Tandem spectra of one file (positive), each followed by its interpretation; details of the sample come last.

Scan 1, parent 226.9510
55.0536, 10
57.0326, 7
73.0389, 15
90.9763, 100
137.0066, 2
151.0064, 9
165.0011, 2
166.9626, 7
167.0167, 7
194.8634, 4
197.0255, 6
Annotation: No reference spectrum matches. No formula scored well.

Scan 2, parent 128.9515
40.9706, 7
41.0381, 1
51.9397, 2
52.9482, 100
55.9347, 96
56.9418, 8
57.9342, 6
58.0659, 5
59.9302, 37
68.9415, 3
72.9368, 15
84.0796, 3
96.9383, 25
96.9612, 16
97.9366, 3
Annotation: Reads as inorganic or metal-containing ion.

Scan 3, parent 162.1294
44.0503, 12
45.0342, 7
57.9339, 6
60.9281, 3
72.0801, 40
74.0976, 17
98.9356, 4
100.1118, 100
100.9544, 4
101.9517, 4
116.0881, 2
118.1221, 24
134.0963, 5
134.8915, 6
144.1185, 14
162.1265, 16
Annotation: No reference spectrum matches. No formula scored well. Losses from the precursor: H2O to 144.1185. Fragments with one fitting formula: 134.0963 C9H12N+, 100.1118 C6H14N+, 72.0801 C4H10N+, 44.0503 C2H6N+.

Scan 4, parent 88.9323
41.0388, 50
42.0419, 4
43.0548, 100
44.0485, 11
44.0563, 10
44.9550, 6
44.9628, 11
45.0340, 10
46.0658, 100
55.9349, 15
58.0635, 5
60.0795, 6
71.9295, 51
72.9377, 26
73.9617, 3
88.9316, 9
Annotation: Probably not a sample metabolite as such: iron adduct ion, FeHO2+.

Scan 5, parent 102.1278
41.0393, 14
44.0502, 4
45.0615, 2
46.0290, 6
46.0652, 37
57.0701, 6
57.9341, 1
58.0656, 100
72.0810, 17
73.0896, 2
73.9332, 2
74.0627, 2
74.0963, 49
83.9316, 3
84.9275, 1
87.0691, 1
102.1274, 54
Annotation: [M+H]+ of C6H15N, probably Triethylamine, CCN(CC)CC. Likely class: Organonitrogen compounds.
Possible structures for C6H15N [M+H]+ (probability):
- Triethylamine, CCN(CC)CC (0.80)
- not listed (0.20)
Peaks:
- 102.1274 C6H16N+ (precursor)
- 74.0963 C4H12N+ (loss of C2H4)
- 72.0810 C4H10N+ (loss of C2H6)
- 58.0656 C3H8N+ (loss of C3H8)
- 57.0701 C4H9+ (loss of C2H7N)
- 46.0652 C2H8N+ (loss of C4H8)
- 44.0502 C2H6N+ (loss of C4H10)
- 41.0393 C3H5+ (loss of C3H11N)

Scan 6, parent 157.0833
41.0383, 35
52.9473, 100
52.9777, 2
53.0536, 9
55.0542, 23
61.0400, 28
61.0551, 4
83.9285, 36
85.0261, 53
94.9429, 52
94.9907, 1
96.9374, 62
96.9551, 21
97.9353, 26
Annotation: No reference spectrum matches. No formula scored well.

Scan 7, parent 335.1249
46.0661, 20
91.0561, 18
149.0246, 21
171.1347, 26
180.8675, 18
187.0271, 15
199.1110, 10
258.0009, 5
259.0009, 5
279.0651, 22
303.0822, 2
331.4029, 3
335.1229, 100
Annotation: Ion formula probably C19H20NaO4+.

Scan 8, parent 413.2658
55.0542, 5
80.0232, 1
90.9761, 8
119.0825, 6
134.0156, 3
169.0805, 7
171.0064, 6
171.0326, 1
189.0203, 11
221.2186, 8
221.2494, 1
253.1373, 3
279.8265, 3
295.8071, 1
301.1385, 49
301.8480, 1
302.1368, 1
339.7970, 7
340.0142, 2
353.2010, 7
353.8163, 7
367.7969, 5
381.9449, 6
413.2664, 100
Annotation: [M+Na]+ of C24H38O4; a weak lead is Diisooctyl phthalate, CC(C)CCCCCOC(=O)c1ccccc1C(=O)OCCCCCC(C)C or something close to it.

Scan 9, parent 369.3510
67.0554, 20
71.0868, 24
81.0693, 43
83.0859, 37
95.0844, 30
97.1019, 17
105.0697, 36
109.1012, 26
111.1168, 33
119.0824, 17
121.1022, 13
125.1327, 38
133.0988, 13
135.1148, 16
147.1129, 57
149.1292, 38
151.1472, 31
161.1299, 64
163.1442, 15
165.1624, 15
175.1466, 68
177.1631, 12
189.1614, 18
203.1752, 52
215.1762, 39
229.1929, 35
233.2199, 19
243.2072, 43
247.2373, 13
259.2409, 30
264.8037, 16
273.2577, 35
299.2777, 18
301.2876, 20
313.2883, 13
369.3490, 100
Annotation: Composition C27H45+; not identified further.

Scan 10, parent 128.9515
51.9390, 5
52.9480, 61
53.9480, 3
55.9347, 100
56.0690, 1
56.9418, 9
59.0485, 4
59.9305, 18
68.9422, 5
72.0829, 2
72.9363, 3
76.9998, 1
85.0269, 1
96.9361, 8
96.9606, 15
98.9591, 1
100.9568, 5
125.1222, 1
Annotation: Reads as inorganic or metal-containing ion.

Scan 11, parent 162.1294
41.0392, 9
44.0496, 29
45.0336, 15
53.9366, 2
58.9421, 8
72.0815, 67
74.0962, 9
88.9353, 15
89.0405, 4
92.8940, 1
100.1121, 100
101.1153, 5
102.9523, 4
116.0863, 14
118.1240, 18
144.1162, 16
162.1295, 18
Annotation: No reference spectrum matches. No formula scored well. Losses from the precursor: C2H6O to 116.0863. Fragments with one fitting formula: 100.1121 C6H14N+, 74.0962 C4H12N+, 44.0496 C2H6N+, 41.0392 C3H5+.

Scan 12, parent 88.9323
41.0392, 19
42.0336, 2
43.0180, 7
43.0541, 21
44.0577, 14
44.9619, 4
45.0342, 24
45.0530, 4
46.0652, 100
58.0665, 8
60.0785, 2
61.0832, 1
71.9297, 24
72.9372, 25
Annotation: Probably not a sample metabolite as such: iron adduct ion, FeHO2+.

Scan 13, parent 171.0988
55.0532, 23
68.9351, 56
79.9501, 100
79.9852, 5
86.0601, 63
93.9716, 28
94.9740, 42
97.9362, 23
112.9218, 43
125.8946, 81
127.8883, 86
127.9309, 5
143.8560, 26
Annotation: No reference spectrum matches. No formula scored well. Fragments with one fitting formula: 55.0532 C4H7+.

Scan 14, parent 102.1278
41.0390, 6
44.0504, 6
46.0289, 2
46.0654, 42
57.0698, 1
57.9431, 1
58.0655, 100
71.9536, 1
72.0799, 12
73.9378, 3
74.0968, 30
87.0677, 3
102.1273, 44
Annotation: [M+H]+ of C6H15N, probably Triethylamine, CCN(CC)CC.
Possible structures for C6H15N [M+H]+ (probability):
- Triethylamine, CCN(CC)CC (0.80)
- not listed (0.20)
Peaks:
- 102.1273 C6H16N+ (precursor)
- 74.0968 C4H12N+ (loss of C2H4)
- 72.0799 C4H10N+ (loss of C2H6)
- 58.0655 C3H8N+ (loss of C3H8)
- 46.0654 C2H8N+ (loss of C4H8)
- 44.0504 C2H6N+ (loss of C4H10)
- 41.0390 C3H5+ (loss of C3H11N)

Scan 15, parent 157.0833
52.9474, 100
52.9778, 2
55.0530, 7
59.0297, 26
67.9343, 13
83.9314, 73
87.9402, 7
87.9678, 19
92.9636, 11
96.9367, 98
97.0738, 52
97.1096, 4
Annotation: Reads as inorganic or metal-containing ion.

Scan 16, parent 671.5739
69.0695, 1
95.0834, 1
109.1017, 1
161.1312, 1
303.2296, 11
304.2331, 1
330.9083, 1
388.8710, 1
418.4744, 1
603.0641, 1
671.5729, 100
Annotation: A weak lead: CE 18:2, C45H76O2, [M+Na]+.
Peaks:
- 671.5729 C45H76NaO2+ (precursor)
- 161.1312 C12H17+
- 109.1017 C8H13+
- 69.0695 C5H9+

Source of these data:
Species: Homo sapiens
Instrument: 6545 Q-TOF LC/MS
Study: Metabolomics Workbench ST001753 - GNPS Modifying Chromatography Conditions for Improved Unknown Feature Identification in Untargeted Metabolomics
